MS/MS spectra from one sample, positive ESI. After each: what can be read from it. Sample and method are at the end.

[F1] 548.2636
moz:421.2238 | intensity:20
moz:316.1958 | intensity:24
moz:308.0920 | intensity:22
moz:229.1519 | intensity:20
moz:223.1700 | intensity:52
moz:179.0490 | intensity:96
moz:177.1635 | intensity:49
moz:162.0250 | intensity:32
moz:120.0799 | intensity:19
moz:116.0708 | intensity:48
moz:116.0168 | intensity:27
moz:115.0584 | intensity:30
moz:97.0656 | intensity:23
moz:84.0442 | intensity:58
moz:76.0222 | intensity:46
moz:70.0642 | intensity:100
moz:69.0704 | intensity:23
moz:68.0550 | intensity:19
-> Low-mass fragments fit 116.0708 C5H10NO2+, 97.0656 C6H9O+, 84.0442 C4H6NO+, 69.0704 C5H9+. Often a marker: 84.0442 (glutamate or glutamine fragment); isomers are possible. No confident formula. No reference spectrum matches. Elutes at 10.5 min.

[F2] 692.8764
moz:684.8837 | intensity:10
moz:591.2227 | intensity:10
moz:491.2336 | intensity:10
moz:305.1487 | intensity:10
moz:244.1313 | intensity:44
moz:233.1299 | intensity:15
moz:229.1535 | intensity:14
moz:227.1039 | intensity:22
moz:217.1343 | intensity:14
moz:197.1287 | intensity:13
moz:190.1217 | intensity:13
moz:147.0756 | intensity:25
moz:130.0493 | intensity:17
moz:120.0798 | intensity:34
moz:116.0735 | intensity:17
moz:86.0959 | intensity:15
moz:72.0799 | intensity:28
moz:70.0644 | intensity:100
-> Low-mass fragments fit 130.0493 C5H8NO3+, 86.0959 C5H12N+. No confident formula. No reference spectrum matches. Elutes at 10.5 min.

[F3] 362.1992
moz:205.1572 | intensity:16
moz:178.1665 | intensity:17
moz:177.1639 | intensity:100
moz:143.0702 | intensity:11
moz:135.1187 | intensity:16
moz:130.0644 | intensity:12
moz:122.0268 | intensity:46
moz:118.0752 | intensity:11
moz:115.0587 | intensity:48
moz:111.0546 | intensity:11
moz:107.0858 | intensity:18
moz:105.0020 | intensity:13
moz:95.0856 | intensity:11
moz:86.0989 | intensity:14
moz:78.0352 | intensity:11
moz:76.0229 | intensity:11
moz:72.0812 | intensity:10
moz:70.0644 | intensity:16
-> Ion formula probably C17H32NO5S+. This scan alone may not settle the call. (p = 0.83). Elutes at 10.5 min.
Peak assignments: 70.0644: C4H8N+; 72.0812: C4H10N+; 95.0856: C7H11+; 107.0858: C8H11+; 115.0587: C6H11S+; 122.0268: C3H8NO2S+; 130.0644: C9H8N+; 143.0702: C7H11O3+; 177.1639: C13H21+

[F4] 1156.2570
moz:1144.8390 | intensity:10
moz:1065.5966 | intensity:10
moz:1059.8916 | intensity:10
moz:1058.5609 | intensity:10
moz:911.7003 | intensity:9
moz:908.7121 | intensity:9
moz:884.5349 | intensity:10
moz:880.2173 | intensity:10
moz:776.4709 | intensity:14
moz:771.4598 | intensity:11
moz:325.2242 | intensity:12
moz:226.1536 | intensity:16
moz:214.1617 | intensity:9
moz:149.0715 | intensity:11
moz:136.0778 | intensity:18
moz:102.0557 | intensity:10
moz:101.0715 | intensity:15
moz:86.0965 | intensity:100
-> Low-mass fragments fit 102.0557 C4H8NO2+, 101.0715 C4H9N2O+, 86.0965 C5H12N+. Often a marker: 86.0965 (leucine or isoleucine immonium); isomers are possible. No confident formula. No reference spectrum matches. Elutes at 11.5 min.

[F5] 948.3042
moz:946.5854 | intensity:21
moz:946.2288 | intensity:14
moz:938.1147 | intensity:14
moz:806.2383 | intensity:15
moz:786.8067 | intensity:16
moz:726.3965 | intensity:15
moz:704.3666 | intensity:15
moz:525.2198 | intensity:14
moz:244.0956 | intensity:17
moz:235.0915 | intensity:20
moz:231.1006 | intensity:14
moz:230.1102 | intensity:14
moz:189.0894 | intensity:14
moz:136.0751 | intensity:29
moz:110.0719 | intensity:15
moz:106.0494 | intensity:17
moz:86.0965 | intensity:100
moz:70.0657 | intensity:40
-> Low-mass fragments fit 106.0494 C3H8NO3+, 86.0965 C5H12N+, 70.0657 C4H8N+. Often a marker: 86.0965 (leucine or isoleucine immonium), 70.0657 (proline immonium); isomers are possible. No confident formula. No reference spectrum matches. Elutes at 11.6 min.

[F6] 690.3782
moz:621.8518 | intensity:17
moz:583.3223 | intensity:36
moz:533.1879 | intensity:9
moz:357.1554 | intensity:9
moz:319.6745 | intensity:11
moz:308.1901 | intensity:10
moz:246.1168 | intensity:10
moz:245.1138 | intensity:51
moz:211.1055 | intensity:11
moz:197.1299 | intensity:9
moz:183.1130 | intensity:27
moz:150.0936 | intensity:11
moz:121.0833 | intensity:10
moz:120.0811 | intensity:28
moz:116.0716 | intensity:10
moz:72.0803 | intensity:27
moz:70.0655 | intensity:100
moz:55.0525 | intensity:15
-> Low-mass fragments fit 120.0811 C8H10N+, 72.0803 C4H10N+, 70.0655 C4H8N+. Often a marker: 120.0811 (phenylalanine immonium), 70.0655 (proline immonium); isomers are possible. No confident formula. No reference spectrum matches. Elutes at 11.8 min.

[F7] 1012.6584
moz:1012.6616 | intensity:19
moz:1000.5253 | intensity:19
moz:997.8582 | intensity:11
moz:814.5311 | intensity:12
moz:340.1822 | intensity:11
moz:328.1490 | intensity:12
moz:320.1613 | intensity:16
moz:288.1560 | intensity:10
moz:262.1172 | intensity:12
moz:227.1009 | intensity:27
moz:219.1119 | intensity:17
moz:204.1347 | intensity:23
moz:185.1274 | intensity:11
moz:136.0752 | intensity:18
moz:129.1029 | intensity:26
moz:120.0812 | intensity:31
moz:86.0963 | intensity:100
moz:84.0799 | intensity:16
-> Low-mass fragments fit 129.1029 C6H13N2O+, 120.0812 C8H10N+, 86.0963 C5H12N+. Often a marker: 120.0812 (phenylalanine immonium), 86.0963 (leucine or isoleucine immonium); isomers are possible. No confident formula. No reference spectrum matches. Elutes at 11.9 min.

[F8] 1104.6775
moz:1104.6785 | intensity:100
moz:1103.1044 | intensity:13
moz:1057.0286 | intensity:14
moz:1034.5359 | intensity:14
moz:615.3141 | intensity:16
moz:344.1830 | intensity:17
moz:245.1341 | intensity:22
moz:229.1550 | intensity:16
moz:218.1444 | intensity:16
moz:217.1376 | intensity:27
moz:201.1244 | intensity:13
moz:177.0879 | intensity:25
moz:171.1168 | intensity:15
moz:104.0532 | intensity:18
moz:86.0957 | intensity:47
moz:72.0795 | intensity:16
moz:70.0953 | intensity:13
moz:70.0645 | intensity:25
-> Low-mass fragments fit 171.1168 C13H15+, 70.0645 C4H8N+. Often a marker: 70.0645 (proline immonium); isomers are possible. No confident formula. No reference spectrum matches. Elutes at 12.0 min.

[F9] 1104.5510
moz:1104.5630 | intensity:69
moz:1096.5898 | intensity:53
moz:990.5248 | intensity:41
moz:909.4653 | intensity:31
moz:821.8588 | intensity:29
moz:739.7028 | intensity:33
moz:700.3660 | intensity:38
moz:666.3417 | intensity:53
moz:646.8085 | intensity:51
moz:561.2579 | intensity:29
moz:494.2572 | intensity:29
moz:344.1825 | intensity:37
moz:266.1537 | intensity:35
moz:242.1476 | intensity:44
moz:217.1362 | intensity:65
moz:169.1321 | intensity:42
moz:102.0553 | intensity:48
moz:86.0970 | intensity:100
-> Low-mass fragments fit 102.0553 C4H8NO2+, 86.0970 C5H12N+. Often a marker: 86.0970 (leucine or isoleucine immonium); isomers are possible. No confident formula. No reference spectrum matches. Elutes at 12.1 min.

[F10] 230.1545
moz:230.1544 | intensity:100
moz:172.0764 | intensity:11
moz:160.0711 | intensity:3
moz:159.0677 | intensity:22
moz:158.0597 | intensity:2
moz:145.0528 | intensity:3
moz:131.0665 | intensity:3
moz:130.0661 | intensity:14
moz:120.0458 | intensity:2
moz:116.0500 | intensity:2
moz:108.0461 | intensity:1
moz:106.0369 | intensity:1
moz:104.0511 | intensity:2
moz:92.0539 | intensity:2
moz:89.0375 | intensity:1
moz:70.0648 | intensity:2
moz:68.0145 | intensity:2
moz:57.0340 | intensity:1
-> C15H20NO+; most likely C15H19NO as [M+H]+. No structure assigned. This scan alone may not settle the call. (p = 0.82). Elutes at 12.1 min.
Peak assignments: 57.0340: C3H5O+; 70.0648: C4H8N+; 116.0500: C8H6N+; 130.0661: C9H8N+; 145.0528: C9H7NO+•; 158.0597: C10H8NO+; 159.0677: C10H9NO+•; 172.0764: C11H10NO+; 230.1544: C15H20NO+ precursor
Structure candidates for C15H19NO [M+H]+, most likely first: 2-hexyl-1H-quinolin-4-one, CCCCCCc1cc(=O)c2ccccc2[nH]1 (in silico) 10%; 2-(2,3-dimethylbutyl)quinoline-4-one, CC(C)C(C)Cc1cc(=O)c2ccccc2[nH]1 5%; other 85%

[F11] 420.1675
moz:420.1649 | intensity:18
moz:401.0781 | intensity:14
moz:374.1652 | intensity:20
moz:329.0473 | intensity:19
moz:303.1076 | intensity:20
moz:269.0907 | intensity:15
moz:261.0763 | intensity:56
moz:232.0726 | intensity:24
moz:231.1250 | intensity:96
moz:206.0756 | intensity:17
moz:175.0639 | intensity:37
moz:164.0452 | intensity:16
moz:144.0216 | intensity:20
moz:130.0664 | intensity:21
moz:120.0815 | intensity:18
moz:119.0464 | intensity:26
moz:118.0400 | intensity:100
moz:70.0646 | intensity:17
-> Ion formula probably C22H22N5O4+. (p = 0.54). Elutes at 12.3 min.
Peak assignments: 70.0646: C4H8N+; 118.0400: C6H4N3+; 120.0815: C8H10N+; 164.0452: C7H6N3O2+; 175.0639: C10H9NO2+•; 231.1250: C12H15N4O+; 232.0726: C11H10N3O3+; 261.0763: C15H9N4O+; 269.0907: C13H11N5O2+•; 420.1649: C22H22N5O4+ precursor

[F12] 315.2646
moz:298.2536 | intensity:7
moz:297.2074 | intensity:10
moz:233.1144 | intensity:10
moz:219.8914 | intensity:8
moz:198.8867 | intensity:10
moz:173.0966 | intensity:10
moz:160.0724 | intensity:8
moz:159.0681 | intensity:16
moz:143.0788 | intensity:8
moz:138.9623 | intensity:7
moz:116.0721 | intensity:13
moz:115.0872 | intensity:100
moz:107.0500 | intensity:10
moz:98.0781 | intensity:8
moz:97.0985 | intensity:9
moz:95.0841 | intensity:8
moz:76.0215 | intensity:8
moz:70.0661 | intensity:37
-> Tentatively Ornithine-C12:0, CCCCCCCCCCCC(=O)NC(CCCN)C(=O)O or a related isomer (C17H34N2O3, [M+H]+). Class: Carboxylic acids and derivatives. (p = 0.65). Elutes at 12.3 min.
Peak assignments: 70.0661: C4H8N+; 107.0500: C7H7O+; 115.0872: C5H11N2O+; 173.0966: C12H13O+
Structure candidates for C17H34N2O3 [M+H]+, most likely first: Ornithine-C12:0, CCCCCCCCCCCC(=O)NC(CCCN)C(=O)O 10%; 2-amino-5-(dodecanoylamino)pentanoic acid, CCCCCCCCCCCC(=O)NCCCC(N)C(=O)O 4%; other 86%

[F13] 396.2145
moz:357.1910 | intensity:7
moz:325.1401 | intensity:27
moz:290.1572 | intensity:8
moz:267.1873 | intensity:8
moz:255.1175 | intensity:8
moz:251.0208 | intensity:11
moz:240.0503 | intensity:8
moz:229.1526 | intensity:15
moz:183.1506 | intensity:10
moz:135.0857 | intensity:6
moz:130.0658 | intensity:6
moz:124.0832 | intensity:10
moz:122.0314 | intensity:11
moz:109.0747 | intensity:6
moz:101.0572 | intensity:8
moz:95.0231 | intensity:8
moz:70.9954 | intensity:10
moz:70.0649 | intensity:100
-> Low-mass fragments fit 130.0658 C9H8N+, 70.0649 C4H8N+. Often a marker: 70.0649 (proline immonium); isomers are possible. No confident formula. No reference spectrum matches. Elutes at 12.3 min.

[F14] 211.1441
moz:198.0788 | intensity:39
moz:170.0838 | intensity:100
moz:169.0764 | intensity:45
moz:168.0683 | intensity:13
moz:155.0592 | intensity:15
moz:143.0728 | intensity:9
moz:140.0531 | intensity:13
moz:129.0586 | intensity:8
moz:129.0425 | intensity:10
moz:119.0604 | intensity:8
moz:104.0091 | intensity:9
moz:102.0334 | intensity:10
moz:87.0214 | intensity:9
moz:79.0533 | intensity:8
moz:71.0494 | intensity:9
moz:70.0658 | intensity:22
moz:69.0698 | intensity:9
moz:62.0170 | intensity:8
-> Ion formula probably C11H19N2O2+. Possibly formed in the source. Some main peaks are unassigned, so the spectrum may be mixed. Elutes at 12.6 min.

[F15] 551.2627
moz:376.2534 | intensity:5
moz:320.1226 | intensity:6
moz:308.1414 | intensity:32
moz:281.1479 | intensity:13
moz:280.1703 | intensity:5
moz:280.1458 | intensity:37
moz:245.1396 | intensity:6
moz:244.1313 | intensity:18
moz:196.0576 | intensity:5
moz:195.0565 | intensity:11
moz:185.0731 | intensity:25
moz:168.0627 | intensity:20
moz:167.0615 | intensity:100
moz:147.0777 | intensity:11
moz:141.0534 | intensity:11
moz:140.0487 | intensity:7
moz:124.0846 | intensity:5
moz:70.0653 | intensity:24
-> C28H35N6O6+; most likely C28H34N6O6 as [M+H]+. No structure assigned. Class: Carboxylic acids and derivatives. (p = 0.80). Elutes at 12.7 min.
Peak assignments: 70.0653: C4H8N+; 140.0487: C10H6N+; 141.0534: C5H7N3O2+•; 167.0615: C11H7N2+; 195.0565: C12H7N2O+; 280.1703: C19H22NO+; 308.1414: C20H20O3+•

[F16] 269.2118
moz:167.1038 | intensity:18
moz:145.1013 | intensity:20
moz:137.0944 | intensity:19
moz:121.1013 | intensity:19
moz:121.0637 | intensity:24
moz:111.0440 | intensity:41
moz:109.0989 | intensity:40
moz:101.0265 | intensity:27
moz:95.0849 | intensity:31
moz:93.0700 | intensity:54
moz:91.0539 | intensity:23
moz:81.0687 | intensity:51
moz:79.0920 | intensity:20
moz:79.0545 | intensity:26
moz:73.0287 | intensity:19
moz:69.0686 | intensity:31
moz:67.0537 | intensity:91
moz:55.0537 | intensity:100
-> Ion formula probably C16H29O3+. (p = 0.83). Elutes at 12.7 min.
Peak assignments: 55.0537: C4H7+; 67.0537: C5H7+; 73.0287: C3H5O2+; 79.0545: C6H7+; 91.0539: C7H7+; 93.0700: C7H9+; 95.0849: C7H11+; 111.0440: C6H7O2+; 121.1013: C9H13+; 145.1013: C11H13+

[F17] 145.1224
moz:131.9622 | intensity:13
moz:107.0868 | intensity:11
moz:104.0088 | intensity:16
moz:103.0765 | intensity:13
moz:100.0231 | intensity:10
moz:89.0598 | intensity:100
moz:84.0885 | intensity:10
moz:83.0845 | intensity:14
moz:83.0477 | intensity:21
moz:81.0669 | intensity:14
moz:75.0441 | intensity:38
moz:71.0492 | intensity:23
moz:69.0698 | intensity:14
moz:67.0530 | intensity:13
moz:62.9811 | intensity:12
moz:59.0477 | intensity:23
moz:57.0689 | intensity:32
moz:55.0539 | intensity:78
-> Ion formula probably C8H17O2+. This spectrum alone may not be enough to confirm it. (p = 0.74). Elutes at 12.9 min.
Peak assignments: 55.0539: C4H7+; 69.0698: C5H9+; 71.0492: C4H7O+; 75.0441: C3H7O2+

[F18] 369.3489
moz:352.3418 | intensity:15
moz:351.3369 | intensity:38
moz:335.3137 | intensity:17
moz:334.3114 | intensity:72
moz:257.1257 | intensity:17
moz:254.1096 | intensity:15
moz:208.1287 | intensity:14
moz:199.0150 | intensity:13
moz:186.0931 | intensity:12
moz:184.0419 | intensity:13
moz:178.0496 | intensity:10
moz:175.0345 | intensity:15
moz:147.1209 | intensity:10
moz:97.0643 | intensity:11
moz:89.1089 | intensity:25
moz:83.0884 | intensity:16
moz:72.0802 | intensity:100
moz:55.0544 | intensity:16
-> Precursor loses H2O + NH3 to 334.3114. Candidate ion formulas, none certain: C22H45N2O2+ (36% of fragment height). If right, neutral C22H44N2O2, [M+H]+. Under C22H45N2O2+: assigned ions: 351.3369 C22H43N2O+, 334.3114 C22H40NO+, 97.0643 C6H9O+, 72.0802 C4H10N+, 55.0544 C4H7+. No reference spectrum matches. Elutes at 13.0 min.

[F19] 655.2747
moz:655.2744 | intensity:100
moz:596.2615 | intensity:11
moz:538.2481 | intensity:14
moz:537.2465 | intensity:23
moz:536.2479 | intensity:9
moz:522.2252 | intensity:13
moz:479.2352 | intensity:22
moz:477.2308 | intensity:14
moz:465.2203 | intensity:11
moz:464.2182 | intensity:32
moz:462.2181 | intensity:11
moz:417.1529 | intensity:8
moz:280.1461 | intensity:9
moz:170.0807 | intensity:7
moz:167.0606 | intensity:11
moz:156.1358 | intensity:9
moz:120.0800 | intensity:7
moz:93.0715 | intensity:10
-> No confident formula. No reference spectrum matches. Elutes at 13.0 min.

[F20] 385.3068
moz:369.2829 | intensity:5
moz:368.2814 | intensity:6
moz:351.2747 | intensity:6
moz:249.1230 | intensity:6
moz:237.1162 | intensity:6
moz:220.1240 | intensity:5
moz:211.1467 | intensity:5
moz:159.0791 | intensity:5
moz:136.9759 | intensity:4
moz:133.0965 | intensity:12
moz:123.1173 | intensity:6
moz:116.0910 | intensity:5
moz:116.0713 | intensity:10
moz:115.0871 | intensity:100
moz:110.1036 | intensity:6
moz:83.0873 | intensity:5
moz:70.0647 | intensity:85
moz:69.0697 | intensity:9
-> C21H41N2O4+; most likely C21H40N2O4 as [M+H]+. No structure assigned. Class: Carboxylic acids and derivatives. (p = 0.82). Elutes at 13.1 min.
Peak assignments: 69.0697: C5H9+; 70.0647: C4H8N+; 115.0871: C5H11N2O+; 116.0713: C5H10NO2+; 123.1173: C9H15+; 133.0965: C5H13N2O2+; 368.2814: C21H38NO4+

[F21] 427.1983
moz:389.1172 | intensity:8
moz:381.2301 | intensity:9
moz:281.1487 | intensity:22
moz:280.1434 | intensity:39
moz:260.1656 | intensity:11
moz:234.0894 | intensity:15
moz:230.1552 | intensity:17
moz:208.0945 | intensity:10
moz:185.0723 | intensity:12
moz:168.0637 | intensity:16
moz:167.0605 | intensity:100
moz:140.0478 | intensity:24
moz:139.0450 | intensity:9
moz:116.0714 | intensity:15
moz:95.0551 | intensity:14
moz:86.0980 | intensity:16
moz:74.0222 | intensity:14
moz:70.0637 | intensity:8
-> Ion formula probably C22H27N4O5+. (p = 0.80). Elutes at 13.2 min.
Peak assignments: 116.0714: C5H10NO2+; 140.0478: C7H8O3+•; 167.0605: C11H7N2+; 230.1552: C15H20NO+; 260.1656: C16H22NO2+; 281.1487: C14H21N2O4+

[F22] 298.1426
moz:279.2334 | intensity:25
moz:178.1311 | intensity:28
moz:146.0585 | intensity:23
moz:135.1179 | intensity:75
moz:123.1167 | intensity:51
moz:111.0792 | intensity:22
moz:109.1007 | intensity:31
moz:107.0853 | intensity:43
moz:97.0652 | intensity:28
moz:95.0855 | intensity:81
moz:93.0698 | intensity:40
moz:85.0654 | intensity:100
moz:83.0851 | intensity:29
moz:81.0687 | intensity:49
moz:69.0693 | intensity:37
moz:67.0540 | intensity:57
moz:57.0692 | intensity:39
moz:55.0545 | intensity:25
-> C16H21NNaO3+; most likely C16H21NO3 as [M+Na]+. No structure assigned. Another ion of the same compound would help confirm this. (p = 0.86). Elutes at 13.4 min.
Peak assignments: 55.0545: C4H7+; 57.0692: C4H9+; 67.0540: C5H7+; 69.0693: C5H9+; 83.0851: C6H11+; 85.0654: C5H9O+; 93.0698: C7H9+; 95.0855: C7H11+; 97.0652: C6H9O+; 107.0853: C8H11+; 109.1007: C8H13+; 123.1167: C9H15+; 135.1179: C10H15+; 146.0585: C7H9NNaO+

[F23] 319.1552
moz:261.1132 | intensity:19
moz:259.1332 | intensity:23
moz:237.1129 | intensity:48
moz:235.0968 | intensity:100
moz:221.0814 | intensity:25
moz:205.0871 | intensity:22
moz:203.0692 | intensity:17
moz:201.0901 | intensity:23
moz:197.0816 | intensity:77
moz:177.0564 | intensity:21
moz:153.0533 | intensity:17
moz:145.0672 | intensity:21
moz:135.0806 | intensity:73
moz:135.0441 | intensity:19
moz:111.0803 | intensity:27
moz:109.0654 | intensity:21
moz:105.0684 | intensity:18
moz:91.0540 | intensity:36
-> Precursor loses C2H4O2 to 259.1332. Low-mass fragments fit 135.0806 C9H11O+, 109.0654 C7H9O+, 91.0540 C7H7+. Often a marker: 91.0540 (benzyl or tropylium); isomers are possible. Candidate ion formulas, none certain: C18H23O5+ (68% of fragment height). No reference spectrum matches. Elutes at 13.5 min.

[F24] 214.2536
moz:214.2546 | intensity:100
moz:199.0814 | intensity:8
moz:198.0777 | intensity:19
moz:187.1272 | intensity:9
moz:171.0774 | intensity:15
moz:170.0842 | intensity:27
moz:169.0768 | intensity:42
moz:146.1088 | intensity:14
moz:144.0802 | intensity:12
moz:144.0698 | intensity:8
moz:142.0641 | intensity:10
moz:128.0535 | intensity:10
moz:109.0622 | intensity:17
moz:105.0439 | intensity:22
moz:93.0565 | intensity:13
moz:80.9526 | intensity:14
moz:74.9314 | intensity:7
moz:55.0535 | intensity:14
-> No confident formula. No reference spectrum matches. Elutes at 13.6 min.

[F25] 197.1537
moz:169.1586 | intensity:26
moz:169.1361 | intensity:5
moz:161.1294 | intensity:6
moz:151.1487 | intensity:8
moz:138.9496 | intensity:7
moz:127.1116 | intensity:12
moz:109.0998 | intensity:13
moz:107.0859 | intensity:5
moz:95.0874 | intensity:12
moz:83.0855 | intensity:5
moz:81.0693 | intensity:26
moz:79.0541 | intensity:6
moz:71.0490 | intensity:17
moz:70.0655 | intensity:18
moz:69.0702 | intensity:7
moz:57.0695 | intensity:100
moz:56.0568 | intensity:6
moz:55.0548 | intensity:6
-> Precursor loses CO to 169.1586. Low-mass fragments fit 151.1487 C11H19+, 81.0693 C6H9+, 79.0541 C6H7+, 71.0490 C4H7O+, 69.0702 C5H9+, 57.0695 C4H9+, 55.0548 C4H7+. No confident formula. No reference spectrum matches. Elutes at 13.7 min.

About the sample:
Sample origin: Pseudomonas aeruginosa
Mass spectrometer: timsTOF Pro
Medium: LB medium
Extract: methanol
Time: grown to OD600 about 2
Method: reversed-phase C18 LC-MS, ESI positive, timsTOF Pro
Strain: isolate F2059
Material: bacterial cell pellet
Dataset: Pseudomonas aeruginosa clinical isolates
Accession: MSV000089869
